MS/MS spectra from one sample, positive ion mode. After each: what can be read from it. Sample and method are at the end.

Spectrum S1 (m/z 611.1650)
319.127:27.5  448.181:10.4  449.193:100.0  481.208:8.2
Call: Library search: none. Tentative formulas, best first: C29H33NaO11P+ (score 0.18, explains 85%). Eluted at 1565 s. Energy setting: 35.

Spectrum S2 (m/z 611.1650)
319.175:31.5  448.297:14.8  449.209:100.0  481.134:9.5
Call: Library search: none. Tentative formulas, best first: C26H37KO12P+ (score 0.10, explains 76%). Eluted at 1574 s. Energy setting: 35.

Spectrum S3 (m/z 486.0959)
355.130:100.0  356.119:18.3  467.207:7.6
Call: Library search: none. Tentative formulas, best first: C22H20N3O8S+ (score 0.14, explains 79%). Eluted at 1565 s. Energy setting: 35.

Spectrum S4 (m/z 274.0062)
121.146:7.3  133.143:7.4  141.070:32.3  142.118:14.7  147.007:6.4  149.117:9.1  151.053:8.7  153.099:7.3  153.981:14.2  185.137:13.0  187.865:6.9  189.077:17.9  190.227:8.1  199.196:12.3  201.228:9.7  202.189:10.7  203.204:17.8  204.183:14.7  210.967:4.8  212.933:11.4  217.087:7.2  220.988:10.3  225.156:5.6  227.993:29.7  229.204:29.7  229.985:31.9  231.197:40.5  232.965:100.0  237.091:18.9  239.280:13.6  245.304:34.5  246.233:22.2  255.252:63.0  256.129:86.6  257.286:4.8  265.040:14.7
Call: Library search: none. No formula scored well. Eluted at 1598 s. Energy setting: 35.

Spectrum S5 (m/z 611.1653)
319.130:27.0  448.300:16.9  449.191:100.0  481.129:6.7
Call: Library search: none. Tentative formulas, best first: C36H28NaO8+ (score 0.21, explains 70%). Eluted at 1569 s. Energy setting: 35.

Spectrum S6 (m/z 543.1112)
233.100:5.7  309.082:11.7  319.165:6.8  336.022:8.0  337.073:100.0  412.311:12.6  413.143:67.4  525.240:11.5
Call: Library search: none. Tentative formulas, best first: C22H27N2O10S2+ (score 0.09, explains 78%). Eluted at 1579 s. Energy setting: 35.

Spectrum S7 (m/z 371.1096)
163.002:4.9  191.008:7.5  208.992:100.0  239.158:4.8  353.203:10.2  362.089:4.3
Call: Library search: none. Tentative formulas, best first: C15H19N2O9+ (score 0.17, explains 43%). Eluted at 1629 s. Energy setting: 35.

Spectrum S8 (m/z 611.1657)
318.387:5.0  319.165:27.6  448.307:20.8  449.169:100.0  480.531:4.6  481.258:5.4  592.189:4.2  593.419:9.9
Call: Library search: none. Tentative formulas, best first: C33H27N2O10+ (score 0.08, explains 36%). Eluted at 1593 s. Energy setting: 35.

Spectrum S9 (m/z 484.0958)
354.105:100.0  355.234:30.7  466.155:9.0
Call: [M+Na]+ of C21H20FN3O6S; best candidate, uncertain: Prulifloxacin, Cc1oc(=O)oc1CN1CCN(c2cc3c(cc2F)c(=O)c(C(=O)O)c2n3C(C)S2)CC1. (p = 0.56). Eluted at 1561 s. Energy setting: 35.

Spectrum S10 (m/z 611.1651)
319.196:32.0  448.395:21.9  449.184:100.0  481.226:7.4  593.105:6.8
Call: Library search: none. Tentative formulas, best first: C24H37O14P2+ (score 0.59, explains 65%). If right, neutral C24H36O14P2, [M+H]+. Eluted at 1578 s. Energy setting: 35.

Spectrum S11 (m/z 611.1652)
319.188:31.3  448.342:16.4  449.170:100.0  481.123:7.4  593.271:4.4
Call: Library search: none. Tentative formulas, best first: C33H27N2O10+ (score 0.28, explains 72%). Eluted at 1576 s. Energy setting: 35.

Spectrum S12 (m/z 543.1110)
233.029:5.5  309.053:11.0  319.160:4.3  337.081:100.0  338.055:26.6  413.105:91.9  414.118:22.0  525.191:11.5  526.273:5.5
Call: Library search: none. Tentative formulas, best first: C22H27N2O10S2+ (score 0.14, explains 85%). Eluted at 1572 s. Energy setting: 35.

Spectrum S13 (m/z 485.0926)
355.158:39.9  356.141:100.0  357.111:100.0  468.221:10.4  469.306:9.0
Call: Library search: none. No formula scored well. Eluted at 1564 s. Energy setting: 35.

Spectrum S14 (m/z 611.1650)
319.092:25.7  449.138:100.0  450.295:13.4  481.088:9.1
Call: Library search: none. Tentative formulas, best first: C33H27N2O10+ (score 0.10, explains 70%). Eluted at 1624 s. Energy setting: 35.

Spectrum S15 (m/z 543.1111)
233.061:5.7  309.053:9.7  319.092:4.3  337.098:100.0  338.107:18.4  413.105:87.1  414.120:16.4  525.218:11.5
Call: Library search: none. Tentative formulas, best first: C22H27N2O10S2+ (score 0.12, explains 82%). Eluted at 1569 s. Energy setting: 35.

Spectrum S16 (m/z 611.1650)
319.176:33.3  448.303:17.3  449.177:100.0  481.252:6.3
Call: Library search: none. Tentative formulas, best first: C33H27N2O10+ (score 0.10, explains 65%). Eluted at 1624 s. Energy setting: 35.

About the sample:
Listed for the study as a whole: Petroselinum crispum, blank sample
MS platform: LTQ-FT (Thermo Fisher Scientific)
Sample metadata: tissue: root; organism: Petroselinum crispum; treatment: cultivation shelf grown, 15N labeled; cultivar: Paramount
Dataset: LC-MS analysis of parsley
